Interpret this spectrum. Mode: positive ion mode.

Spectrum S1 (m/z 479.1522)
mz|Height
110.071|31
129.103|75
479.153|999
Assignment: Ion formula probably C22H28ClN4O4S+. Another ion of the same compound would help confirm this. Observed at 2.4 min.

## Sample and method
Organism: Homo sapiens
Acquired on: maXis
Study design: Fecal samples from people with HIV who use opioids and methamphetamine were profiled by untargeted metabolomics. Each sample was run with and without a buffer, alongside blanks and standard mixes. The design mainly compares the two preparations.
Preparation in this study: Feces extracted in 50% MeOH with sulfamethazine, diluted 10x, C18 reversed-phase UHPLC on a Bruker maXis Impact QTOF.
Material: feces
Treatment: no buffer
Clinical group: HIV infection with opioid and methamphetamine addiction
Method: C18 RP-UHPLC, Bruker maXis Impact
Extract: 50% methanol
Data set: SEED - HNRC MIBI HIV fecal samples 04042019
